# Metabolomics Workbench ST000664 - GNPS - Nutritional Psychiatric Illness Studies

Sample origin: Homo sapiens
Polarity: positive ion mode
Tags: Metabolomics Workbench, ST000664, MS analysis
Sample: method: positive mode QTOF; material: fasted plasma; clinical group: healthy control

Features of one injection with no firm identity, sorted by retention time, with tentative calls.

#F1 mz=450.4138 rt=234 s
59.062 (19), 89.061 (11), 133.085 (7), 151.097 (21, C6H15O4+), 341.045 (7), 347.315 (100, C20H43O4+), 365.108 (6), 433.161 (10), 433.208 (6), 433.385 (43)
Likely formula C25H52O5 ([M+NH4]+, ion C25H56NO5+). This scan alone may not settle the call.

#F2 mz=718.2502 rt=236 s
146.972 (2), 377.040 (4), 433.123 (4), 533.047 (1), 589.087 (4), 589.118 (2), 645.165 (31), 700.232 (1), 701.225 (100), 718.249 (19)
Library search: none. Candidate ion formulas, none certain: C34H42FN3O11P+ (score 0.11, explains 92%). Losses from the precursor: NH3 to 701.225.

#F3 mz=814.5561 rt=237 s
184.073 (16, C9H12O4+•), 596.269 (1), 629.557 (1), 674.429 (1), 714.485 (1), 778.546 (1), 796.489 (1), 796.549 (13, C44H79NO9P+), 811.928 (3), 814.558 (100, C44H81NO10P+ (precursor))
Tentative composition C44H81NO10P+.

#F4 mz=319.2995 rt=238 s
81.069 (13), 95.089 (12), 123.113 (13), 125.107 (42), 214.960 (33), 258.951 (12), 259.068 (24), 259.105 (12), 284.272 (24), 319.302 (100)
Tentative composition C22H39O+. This scan alone may not settle the call.

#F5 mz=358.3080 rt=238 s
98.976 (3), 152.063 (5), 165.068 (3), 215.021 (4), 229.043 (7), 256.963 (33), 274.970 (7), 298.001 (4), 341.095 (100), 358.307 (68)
The ion is C22H41NNaO+. Another ion of the same compound would help confirm this. Much of the strong signal is not assigned to this ion.

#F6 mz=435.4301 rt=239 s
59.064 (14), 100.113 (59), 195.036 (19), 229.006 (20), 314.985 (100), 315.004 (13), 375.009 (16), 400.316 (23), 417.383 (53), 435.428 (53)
Tentative composition C28H55N2O+. This scan alone may not settle the call.

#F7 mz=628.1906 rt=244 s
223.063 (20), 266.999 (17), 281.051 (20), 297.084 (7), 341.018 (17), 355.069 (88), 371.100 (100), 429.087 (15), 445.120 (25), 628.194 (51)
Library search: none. Candidate ion formulas, none certain: C33H30N3O10+ (score 0.13, explains 98%).

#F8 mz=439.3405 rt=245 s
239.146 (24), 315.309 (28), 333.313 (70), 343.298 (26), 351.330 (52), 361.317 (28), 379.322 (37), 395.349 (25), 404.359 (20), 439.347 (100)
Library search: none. No confident formula. Losses from the precursor: C2H4O2 to 379.322.

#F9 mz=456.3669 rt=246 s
315.304 (18, C23H39+), 317.319 (6), 333.315 (39, C23H41O+), 351.325 (51, C23H43O2+), 361.311 (17, C24H41O2+), 379.322 (9, C24H43O3+), 395.350 (8), 421.329 (8), 439.339 (100), 456.367 (38, C26H50NO5+ (precursor))
Likely formula C26H46O5 ([M+NH4]+, ion C26H50NO5+).
Chance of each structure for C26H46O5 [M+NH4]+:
CCCCCCCCCCCCCCCCCC=C1CC(CO)(COC(C)=O)OC1=O: 0.46
none of these: 0.54

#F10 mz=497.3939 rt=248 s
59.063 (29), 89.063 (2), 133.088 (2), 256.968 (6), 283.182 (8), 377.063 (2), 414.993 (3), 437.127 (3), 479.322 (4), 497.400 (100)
Tentative composition C28H53N2O5+. Another ion of the same compound would help confirm this.

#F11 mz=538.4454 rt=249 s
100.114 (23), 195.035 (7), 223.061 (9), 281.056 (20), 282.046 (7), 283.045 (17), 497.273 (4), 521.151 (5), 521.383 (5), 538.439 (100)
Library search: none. No confident formula.

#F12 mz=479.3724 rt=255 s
151.074 (4), 153.054 (13), 165.089 (7), 293.218 (5), 307.226 (8), 321.245 (5, C20H33O3+), 391.323 (7, C25H43O3+), 419.353 (41, C27H47O3+), 461.362 (22, C29H49O4+), 479.373 (100, C29H51O5+ (precursor))
Tentative composition C29H51O5+. This scan alone may not settle the call.

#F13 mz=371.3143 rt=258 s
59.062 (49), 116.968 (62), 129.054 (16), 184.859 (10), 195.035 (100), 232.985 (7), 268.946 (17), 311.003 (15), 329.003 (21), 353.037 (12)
The ion is C22H43O4+. This scan alone may not settle the call. Much of the strong signal is not assigned to this ion.

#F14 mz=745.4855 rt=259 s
163.113 (4), 203.142 (3), 219.174 (100, C15H23O+), 672.392 (2), 672.414 (1), 728.469 (12, C44H62N3O6+), 745.488 (83, C44H65N4O6+ (precursor))
[M+NH4]+ of C44H61N3O6; best candidate, uncertain: CC(C)(C)c1cc(Cn2c(=O)n(Cc3cc(C(C)(C)C)c(O)c(C(C)(C)C)c3)c(=O)n(Cc3cc(C(C)(C)C)c(O)c(C(C)(C)C)c3)c2=O)ccc1O. Likely class: Benzene and substituted derivatives.
Chance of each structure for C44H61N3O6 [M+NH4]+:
CC(C)(C)c1cc(Cn2c(=O)n(Cc3cc(C(C)(C)C)c(O)c(C(C)(C)C)c3)c(=O)n(Cc3cc(C(C)(C)C)c(O)c(C(C)(C)C)c3)c2=O)ccc1O: 0.67
none of these: 0.33

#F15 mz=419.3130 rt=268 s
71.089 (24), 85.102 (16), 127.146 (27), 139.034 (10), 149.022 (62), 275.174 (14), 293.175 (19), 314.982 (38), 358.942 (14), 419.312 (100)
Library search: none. No confident formula. Low-mass fragments fit 85.102 C6H13+.

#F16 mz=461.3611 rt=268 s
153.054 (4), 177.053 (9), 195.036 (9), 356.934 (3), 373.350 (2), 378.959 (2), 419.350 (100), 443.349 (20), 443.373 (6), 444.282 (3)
Tentative composition C29H49O4+. This scan alone may not settle the call.

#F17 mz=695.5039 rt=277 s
357.907 (3), 472.439 (4), 512.445 (24), 512.480 (2, C33H63NNaO+), 580.504 (3), 580.538 (26), 580.567 (4), 636.438 (26, C34H64NNaO6P+), 636.471 (2, C35H68NNaO5P+), 695.512 (100, C37H73N2NaO6P+ (precursor))
The ion is C37H73N2NaO6P+.

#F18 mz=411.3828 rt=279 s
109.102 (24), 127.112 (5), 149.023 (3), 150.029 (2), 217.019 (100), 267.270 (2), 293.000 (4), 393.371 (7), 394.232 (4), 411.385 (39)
Tentative composition C26H51O3+. Much of the strong signal is not assigned to this ion.

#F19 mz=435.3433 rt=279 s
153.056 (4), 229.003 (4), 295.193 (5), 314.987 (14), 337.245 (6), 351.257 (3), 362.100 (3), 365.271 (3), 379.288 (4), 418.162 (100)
Tentative composition C27H47O4+. This scan alone may not settle the call. Much of the strong signal is not assigned to this ion.

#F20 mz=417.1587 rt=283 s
147.117 (8, C11H15+), 215.143 (5, C15H19O+), 223.051 (7, C4H17O6P2+), 229.002 (8, C5H11O6P2+), 271.206 (5), 279.114 (9), 305.034 (5, C11H15O6P2+), 335.177 (12, C19H28O3P+), 361.097 (13, C15H23O6P2+), 417.159 (100, C19H31O6P2+ (precursor))
Likely formula C19H30O6P2 ([M+H]+, ion C19H31O6P2+).
Chance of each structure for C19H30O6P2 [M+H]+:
CC(C)(C)c1ccc(OP2OCC3(COP(O)OC3)CO2)c(C(C)(C)C)c1: 0.49
none of these: 0.51

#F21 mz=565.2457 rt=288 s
215.144 (2), 223.052 (18, C11H12O3P+), 241.062 (3), 271.206 (5, C19H27O+), 279.115 (11, C15H20O3P+), 335.177 (7), 397.063 (5, C17H19O7P2+), 453.121 (21), 509.184 (77, C25H35O7P2+), 565.247 (100, C29H43O7P2+ (precursor))
Tentative composition C29H43O7P2+.

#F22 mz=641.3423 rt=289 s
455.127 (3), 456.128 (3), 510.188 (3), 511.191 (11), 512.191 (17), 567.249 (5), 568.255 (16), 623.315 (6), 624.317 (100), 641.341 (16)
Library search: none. Candidate ion formulas, none certain: C35H49N2O9+ (score 0.17, explains 86%). Losses from the precursor: NH3 to 624.317.

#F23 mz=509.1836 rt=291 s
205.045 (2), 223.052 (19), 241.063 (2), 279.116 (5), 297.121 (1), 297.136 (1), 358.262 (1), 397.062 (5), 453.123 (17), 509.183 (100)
Likely metal adduct ion.

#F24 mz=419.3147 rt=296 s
57.073 (9), 71.087 (28), 85.103 (19), 127.148 (21, C9H19+), 149.024 (91, C8H5O3+), 167.034 (3), 275.165 (29, C17H23O3+), 293.177 (16, C17H25O4+), 314.982 (7), 419.317 (100, C26H43O4+ (precursor))
Tentatively Diisononyl phthalate, CC(C)CCCCCCOC(=O)c1ccccc1C(=O)OCCCCCCC(C)C or a related isomer (C26H42O4, [M+H]+).
Chance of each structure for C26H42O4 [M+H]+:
Diisononyl phthalate, CC(C)CCCCCCOC(=O)c1ccccc1C(=O)OCCCCCCC(C)C: 0.60
Bis(3,5,5-trimethylhexyl) phthalate, CC(CCOC(=O)c1ccccc1C(=O)OCCC(C)CC(C)(C)C)CC(C)(C)C: 0.08
none of these: 0.32

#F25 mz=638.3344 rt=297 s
223.052 (4), 271.207 (3), 279.116 (4), 335.178 (5), 397.059 (1), 453.122 (8, C21H27O7P2+), 509.185 (27, C25H35O7P2+), 565.248 (20, C29H43O7P2+), 621.310 (100, C33H51O7P2+), 638.335 (17, C33H54NO7P2+ (precursor))
Tentative composition C33H54NO7P2+.
Chance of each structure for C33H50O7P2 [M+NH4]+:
CC(C)(C)c1ccc(OP2OCC3(CO2)COP(=O)(Oc2ccc(C(C)(C)C)cc2C(C)(C)C)OC3)c(C(C)(C)C)c1: 0.39
none of these: 0.61

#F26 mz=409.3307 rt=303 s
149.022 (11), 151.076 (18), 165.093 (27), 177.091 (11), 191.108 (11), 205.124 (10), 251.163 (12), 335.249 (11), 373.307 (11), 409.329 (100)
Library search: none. No confident formula.

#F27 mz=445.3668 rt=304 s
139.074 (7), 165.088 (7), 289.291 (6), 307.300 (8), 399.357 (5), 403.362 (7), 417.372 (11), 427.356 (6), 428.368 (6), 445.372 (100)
Tentative composition C29H49O3+.

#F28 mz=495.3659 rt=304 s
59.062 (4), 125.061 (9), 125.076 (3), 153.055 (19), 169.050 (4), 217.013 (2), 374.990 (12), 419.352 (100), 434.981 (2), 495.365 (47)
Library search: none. Candidate ion formulas, none certain: C29H51O6+ (score 0.70, explains 57%). If right, neutral C29H50O6, [M+H]+. Assuming C29H51O6+: fragment formulas: 419.352 C27H47O3+, 153.055 C8H9O3+, 125.061 C7H9O2+.

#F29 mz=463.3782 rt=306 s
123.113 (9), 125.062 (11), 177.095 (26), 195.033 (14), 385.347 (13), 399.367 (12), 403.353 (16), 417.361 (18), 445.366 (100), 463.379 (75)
The ion is C29H51O4+. This scan alone may not settle the call.

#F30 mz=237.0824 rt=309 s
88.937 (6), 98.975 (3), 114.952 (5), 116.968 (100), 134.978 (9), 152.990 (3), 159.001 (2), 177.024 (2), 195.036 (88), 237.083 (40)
Reads as calcium adduct ion (CaC8H21O3S+).

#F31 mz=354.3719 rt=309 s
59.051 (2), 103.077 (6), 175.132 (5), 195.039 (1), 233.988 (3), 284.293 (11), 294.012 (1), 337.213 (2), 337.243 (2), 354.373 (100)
Likely formula C23H47NO ([M+H]+, ion C23H48NO+).

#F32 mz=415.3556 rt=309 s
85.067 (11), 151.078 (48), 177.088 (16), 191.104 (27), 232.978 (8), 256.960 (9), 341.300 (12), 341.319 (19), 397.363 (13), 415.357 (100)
Tentative composition C28H47O2+. This scan alone may not settle the call.

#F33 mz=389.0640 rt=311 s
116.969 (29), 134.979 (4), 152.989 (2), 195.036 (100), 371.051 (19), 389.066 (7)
Possibly a dimer of the ion at 195.036. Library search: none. No confident formula.

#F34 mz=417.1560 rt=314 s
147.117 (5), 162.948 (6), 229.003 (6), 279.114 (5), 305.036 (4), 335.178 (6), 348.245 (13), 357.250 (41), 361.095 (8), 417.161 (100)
Tentative composition C19H31O6P2+.
